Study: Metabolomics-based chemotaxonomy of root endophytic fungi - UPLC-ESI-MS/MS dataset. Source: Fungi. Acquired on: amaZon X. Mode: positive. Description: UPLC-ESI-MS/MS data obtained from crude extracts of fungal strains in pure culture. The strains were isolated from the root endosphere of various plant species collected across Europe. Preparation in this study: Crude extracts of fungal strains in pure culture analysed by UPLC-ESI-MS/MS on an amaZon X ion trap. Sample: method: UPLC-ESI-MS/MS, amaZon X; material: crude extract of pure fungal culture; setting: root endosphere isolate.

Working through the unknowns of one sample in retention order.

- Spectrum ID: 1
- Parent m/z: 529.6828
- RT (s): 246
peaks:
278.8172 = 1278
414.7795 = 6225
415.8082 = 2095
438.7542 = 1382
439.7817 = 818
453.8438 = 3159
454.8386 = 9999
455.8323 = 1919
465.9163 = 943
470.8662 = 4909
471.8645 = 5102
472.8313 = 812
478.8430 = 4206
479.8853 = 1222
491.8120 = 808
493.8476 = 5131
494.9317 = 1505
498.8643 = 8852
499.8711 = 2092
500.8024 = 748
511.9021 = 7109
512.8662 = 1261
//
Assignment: Likely inorganic or metal-containing ion. (p = 0.65)

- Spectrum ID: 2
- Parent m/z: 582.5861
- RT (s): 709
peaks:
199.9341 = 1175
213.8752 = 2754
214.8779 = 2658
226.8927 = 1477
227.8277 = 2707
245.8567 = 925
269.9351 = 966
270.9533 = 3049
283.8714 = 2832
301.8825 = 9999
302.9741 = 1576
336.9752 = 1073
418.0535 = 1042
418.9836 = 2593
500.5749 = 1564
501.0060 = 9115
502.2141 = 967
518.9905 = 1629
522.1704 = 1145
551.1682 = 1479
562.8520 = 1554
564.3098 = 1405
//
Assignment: Likely inorganic or metal-containing ion. (p = 0.65)

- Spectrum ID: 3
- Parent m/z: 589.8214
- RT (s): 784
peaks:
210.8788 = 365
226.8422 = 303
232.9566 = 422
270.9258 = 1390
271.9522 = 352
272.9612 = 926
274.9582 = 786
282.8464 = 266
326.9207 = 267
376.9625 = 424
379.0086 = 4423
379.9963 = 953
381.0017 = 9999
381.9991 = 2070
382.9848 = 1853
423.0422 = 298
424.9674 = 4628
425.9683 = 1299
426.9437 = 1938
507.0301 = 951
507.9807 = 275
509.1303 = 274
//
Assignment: Likely inorganic or metal-containing ion. (p = 0.65)

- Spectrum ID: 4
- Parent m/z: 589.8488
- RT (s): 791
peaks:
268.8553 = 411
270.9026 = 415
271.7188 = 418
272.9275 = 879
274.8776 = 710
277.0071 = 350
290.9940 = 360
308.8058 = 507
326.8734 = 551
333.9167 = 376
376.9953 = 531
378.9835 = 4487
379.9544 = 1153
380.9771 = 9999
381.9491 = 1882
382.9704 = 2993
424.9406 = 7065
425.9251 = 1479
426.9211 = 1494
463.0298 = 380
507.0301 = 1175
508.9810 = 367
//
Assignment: Likely inorganic or metal-containing ion. (p = 0.65)
